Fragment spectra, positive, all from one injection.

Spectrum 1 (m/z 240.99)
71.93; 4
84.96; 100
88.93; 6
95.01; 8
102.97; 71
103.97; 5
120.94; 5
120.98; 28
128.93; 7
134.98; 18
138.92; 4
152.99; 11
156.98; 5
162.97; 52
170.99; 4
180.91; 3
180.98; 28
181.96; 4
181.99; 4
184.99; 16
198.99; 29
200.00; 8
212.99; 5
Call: Likely inorganic or metal-containing ion. tR 3.7 min.

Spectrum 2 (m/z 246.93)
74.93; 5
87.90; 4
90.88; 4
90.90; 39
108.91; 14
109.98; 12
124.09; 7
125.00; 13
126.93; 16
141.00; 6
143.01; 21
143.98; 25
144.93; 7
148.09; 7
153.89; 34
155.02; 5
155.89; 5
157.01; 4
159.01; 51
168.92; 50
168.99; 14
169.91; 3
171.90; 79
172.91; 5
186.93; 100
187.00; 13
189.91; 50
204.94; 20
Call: Likely inorganic or metal-containing ion. tR 3.6 min.

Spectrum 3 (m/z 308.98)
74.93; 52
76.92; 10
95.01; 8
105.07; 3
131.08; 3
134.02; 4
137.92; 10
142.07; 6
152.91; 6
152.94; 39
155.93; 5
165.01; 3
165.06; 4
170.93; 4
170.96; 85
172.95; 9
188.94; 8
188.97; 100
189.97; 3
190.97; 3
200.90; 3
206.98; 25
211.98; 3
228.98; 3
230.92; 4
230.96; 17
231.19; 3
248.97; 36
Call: Likely inorganic or metal-containing ion. tR 3.6 min.

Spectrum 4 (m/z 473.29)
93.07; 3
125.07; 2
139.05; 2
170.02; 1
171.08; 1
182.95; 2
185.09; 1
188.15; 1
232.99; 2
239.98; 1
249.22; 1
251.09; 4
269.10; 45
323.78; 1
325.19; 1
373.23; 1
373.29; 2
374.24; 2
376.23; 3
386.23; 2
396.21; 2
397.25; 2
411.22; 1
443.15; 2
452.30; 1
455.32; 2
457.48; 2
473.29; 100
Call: Ion formula probably C26H42NaO6+. A better scan would help confirm this. tR 4.5 min.

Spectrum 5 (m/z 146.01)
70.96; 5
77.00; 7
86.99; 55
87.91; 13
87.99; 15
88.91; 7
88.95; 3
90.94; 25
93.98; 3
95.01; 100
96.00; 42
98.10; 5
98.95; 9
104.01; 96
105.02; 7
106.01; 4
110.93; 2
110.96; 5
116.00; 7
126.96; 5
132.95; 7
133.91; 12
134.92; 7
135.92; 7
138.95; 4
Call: Likely inorganic or metal-containing ion. A better scan would help confirm this. tR 3.8 min.

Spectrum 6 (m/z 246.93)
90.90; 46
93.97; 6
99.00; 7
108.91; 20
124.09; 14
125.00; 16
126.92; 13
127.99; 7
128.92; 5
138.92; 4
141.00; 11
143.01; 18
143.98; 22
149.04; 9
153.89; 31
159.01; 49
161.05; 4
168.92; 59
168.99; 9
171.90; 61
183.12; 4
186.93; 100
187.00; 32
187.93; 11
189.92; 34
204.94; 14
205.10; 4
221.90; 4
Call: Likely inorganic or metal-containing ion. tR 3.8 min.

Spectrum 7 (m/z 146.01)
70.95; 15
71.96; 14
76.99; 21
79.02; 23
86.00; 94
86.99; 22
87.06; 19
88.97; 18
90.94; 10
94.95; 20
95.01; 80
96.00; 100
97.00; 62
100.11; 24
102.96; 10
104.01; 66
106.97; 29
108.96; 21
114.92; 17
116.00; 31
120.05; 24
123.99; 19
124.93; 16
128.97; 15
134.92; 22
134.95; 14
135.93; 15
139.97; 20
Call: Likely inorganic or metal-containing ion. A better scan would help confirm this. tR 4.0 min.

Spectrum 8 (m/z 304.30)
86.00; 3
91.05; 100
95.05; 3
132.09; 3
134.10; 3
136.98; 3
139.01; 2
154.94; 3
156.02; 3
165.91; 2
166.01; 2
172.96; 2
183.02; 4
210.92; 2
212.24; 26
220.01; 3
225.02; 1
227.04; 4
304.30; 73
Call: Ion formula probably C21H38N+. A better scan would help confirm this. tR 3.7 min.

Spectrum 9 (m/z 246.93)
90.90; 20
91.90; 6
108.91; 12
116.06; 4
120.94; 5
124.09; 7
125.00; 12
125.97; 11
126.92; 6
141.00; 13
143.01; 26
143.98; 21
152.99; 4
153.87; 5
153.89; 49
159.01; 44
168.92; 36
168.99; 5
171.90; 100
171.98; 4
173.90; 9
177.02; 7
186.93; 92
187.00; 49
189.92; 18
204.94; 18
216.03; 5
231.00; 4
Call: Likely inorganic or metal-containing ion. A better scan would help confirm this. tR 3.6 min.

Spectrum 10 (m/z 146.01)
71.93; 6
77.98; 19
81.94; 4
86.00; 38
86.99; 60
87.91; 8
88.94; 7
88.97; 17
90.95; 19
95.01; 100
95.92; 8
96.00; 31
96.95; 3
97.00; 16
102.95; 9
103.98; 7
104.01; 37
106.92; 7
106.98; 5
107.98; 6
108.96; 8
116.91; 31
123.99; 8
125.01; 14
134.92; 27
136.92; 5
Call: Likely inorganic or metal-containing ion. A better scan would help confirm this. tR 3.8 min.

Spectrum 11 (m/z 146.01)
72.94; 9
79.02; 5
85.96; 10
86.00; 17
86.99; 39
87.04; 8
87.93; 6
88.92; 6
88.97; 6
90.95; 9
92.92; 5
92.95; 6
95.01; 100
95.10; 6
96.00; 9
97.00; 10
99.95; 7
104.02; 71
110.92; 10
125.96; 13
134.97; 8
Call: Likely inorganic or metal-containing ion. A better scan would help confirm this. tR 4.1 min.

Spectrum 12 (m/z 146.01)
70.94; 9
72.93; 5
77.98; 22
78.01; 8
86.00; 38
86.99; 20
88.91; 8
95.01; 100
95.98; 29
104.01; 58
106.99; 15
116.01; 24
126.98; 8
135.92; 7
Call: Likely inorganic or metal-containing ion. A better scan would help confirm this. tR 4.0 min.

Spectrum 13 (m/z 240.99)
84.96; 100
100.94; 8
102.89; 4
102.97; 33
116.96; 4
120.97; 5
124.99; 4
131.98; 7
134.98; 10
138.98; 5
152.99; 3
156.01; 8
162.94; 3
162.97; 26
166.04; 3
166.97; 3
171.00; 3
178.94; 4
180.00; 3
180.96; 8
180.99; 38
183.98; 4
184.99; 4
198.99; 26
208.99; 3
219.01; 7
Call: Likely inorganic or metal-containing ion. tR 3.5 min.

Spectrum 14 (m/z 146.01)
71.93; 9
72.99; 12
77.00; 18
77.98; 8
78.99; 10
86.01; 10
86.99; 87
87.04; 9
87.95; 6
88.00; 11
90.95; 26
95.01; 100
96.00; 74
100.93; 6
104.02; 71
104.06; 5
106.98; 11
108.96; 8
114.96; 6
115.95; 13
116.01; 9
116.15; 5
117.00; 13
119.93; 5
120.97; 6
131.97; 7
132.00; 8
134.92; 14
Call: Likely inorganic or metal-containing ion. A better scan would help confirm this. tR 3.8 min.

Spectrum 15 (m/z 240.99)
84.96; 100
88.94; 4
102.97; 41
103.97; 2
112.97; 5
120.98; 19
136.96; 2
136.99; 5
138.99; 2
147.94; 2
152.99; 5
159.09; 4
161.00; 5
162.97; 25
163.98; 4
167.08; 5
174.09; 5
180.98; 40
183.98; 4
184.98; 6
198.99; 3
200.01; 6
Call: Likely inorganic or metal-containing ion. tR 3.7 min.

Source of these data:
Instrument: Maxis II HD Bruker q-TOF
Run type: standard
Data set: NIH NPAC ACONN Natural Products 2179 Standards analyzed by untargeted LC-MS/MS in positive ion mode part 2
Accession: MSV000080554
